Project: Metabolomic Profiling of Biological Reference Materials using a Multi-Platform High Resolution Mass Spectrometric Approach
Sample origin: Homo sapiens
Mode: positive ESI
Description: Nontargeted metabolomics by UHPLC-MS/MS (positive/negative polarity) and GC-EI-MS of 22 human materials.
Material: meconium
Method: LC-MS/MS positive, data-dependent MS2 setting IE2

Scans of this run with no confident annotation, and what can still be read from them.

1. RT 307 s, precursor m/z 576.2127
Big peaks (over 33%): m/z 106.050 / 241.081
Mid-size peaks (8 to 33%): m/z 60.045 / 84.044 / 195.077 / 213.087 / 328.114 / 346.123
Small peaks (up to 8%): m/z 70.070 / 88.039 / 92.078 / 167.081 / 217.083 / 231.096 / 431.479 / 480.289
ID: Fragments with one fitting formula: 106.050 C3H8NO3+, 84.044 C4H6NO+, 60.045 C2H6NO+. Candidate ion formulas, none certain: C29H35N3NaO6S+ 0.12.

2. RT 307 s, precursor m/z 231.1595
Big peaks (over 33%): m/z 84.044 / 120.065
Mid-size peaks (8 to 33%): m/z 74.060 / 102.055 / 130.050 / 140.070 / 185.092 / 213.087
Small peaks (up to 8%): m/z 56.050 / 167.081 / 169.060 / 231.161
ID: No annotation.

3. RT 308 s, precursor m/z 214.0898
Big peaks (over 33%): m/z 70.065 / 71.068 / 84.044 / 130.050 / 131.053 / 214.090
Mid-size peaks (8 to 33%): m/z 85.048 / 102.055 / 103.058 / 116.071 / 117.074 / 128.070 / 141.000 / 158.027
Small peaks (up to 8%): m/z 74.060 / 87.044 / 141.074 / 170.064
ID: Ion formula C9H13N2O4+; adduct and structure open. What was isolated is the M+1 isotope of that ion. Estimated probability 0.97.

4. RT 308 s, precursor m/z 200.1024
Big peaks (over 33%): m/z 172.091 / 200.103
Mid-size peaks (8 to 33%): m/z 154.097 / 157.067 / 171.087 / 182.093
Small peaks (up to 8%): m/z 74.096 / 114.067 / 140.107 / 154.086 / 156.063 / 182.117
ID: C8H14N3O3+; most likely C8H13N3O3 as [M+H]+. No structure assigned.

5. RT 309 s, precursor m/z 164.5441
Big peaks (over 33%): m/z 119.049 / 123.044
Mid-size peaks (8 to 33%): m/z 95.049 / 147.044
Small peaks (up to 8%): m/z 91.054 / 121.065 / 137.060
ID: Unknown.

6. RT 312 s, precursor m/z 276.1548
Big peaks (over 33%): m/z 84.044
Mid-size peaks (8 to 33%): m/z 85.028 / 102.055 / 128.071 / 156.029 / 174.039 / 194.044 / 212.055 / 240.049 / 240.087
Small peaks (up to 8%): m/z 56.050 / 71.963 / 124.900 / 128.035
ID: C11H22N3O5+; most likely C11H21N3O5 as [M+H]+. No structure assigned. A better scan would help confirm this. Estimated probability 0.91.
Peaks: 56.050 C3H6N+; 84.044 C4H6NO+; 85.028 C4H5O2+; 102.055 C4H8NO2+; 128.035 C5H6NO3+; 128.071 C6H10NO2+; 174.039 C6H8NO5+

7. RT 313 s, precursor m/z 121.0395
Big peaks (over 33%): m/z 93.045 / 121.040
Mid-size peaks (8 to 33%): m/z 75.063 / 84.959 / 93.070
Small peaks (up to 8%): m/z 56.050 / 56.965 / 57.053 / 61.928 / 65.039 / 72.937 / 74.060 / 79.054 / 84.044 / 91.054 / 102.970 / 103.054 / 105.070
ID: Ion formula C6H5N2O+; adduct and structure open.

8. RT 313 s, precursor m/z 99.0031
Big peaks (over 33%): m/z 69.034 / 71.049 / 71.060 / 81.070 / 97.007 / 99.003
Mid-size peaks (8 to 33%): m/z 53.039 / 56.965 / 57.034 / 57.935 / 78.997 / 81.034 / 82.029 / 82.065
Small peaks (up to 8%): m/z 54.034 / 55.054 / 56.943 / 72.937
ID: Losses from the precursor: HF to 78.997.

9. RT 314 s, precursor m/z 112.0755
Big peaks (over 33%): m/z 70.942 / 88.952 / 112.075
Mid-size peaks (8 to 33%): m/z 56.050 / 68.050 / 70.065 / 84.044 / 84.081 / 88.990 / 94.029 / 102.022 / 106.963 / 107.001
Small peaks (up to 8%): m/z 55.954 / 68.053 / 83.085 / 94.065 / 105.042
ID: Ion formula C6H10NO+; adduct and structure open.

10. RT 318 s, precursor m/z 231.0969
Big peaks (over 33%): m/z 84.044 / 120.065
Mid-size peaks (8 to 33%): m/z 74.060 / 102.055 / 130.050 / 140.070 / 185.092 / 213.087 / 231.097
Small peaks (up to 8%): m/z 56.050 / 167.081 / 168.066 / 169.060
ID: [M+H-H2O]+ of C9H16N2O6; a weak lead is Glu-Thr, CC(O)C(NC(=O)C(N)CCC(=O)O)C(=O)O or something close to it. Likely class: Carboxylic acids and derivatives. Estimated probability 0.62.
Ranked candidates: CC(O)C(NC(=O)C1CCC(=O)N1)C(=O)O as [M+H]+, p=0.25; Glu-Thr, CC(O)C(NC(=O)C(N)CCC(=O)O)C(=O)O as [M+H-H2O]+, p=0.20; gamma-glutamylthreonine, CC(O)C(NC(=O)CCC(N)C(=O)O)C(=O)O as [M+H-H2O]+, p=0.04; not listed, p=0.51
Peaks: 74.060 C3H8NO+; 84.044 C4H6NO+; 102.055 C4H8NO2+; 120.065 C4H10NO3+; 130.050 C5H8NO3+; 140.070 C7H10NO2+ (loss of C2H5NO3); 167.081 C8H11N2O2+ (loss of CH2O2 + H2O); 185.092 C8H13N2O3+ (loss of CH2O2); 213.087 C9H13N2O4+ (loss of H2O); 231.097 C9H15N2O5+ precursor

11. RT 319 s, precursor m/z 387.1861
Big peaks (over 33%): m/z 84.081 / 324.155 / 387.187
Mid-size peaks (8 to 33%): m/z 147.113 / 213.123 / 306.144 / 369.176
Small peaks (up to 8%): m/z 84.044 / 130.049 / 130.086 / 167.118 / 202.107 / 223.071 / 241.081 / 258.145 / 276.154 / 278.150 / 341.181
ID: Best ion formula, uncertain: C16H27N4O7+. Estimated probability 0.61.
Peaks: 84.044 C4H6NO+; 84.081 C5H10N+; 130.086 C6H12NO2+; 147.113 C6H15N2O2+; 167.118 C9H15N2O+; 213.123 C10H17N2O3+; 223.071 C10H11N2O4+; 241.081 C10H13N2O5+; 276.154 C11H22N3O5+; 306.144 C15H20N3O4+ (loss of CH7NO3); 324.155 C15H22N3O5+ (loss of CH5NO2); 369.176 C16H25N4O6+ (loss of H2O); 387.187 C16H27N4O7+ precursor

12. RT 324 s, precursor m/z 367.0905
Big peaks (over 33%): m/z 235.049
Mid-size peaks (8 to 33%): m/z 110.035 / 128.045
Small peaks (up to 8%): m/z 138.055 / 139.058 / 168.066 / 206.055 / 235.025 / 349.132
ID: Losses from the precursor: C5H8O4 to 235.049. Fragments with one fitting formula: 110.035 C4H4N3O+. Candidate ion formulas, none certain: C14H16ClN6O4+ 0.11.

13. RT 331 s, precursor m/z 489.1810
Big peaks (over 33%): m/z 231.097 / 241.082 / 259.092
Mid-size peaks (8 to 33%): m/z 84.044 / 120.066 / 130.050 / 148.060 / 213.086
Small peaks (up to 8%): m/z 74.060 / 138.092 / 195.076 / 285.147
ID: Best ion formula, uncertain: C19H29N4O11+. Estimated probability 0.61.
Peaks: 74.060 C3H8NO+; 84.044 C4H6NO+; 120.066 C4H10NO3+; 130.050 C5H8NO3+; 148.060 C5H10NO4+; 195.076 C9H11N2O3+; 213.086 C9H13N2O4+; 231.097 C9H15N2O5+; 241.082 C10H13N2O5+; 259.092 C10H15N2O6+

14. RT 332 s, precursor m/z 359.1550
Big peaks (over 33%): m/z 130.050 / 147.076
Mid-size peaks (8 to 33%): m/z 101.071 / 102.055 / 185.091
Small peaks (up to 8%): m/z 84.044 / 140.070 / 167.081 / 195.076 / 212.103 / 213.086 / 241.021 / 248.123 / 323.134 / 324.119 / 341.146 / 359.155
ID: C14H23N4O7+; most likely C14H22N4O7 as [M+H]+. No structure assigned. Estimated probability 0.85.
Ranked candidates: CC(O)C(NC(=O)C1CCC(=O)N1)C(=O)NC(CCC(N)=O)C(=O)O as [M+H]+ (in silico), p=0.11; Glu-Thr-Gln, CC(O)C(NC(=O)C(N)CCC(=O)O)C(=O)NC(CCC(N)=O)C(=O)O as [M+H-H2O]+, p=0.05; not listed, p=0.84
Peaks: 84.044 C4H6NO+; 101.071 C4H9N2O+; 102.055 C4H8NO2+; 130.050 C5H8NO3+; 140.070 C7H10NO2+; 147.076 C5H11N2O3+; 185.091 C8H13N2O3+; 195.076 C9H11N2O3+; 213.086 C9H13N2O4+; 323.134 C14H19N4O5+ (loss of 2 H2O); 359.155 C14H23N4O7+ precursor

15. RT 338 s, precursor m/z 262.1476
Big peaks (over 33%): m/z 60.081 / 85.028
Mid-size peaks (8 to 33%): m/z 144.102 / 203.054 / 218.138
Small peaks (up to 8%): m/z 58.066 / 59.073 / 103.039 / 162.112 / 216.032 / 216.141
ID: Candidate ion formulas, none certain: C12H24NO3S+ 0.53. Top candidate: [M+H]+ of C12H23NO3S. Under C12H24NO3S+: main product ions: 144.102 C7H14NO2+, 103.039 C4H7O3+, 85.028 C4H5O2+, 60.081 C3H10N+.
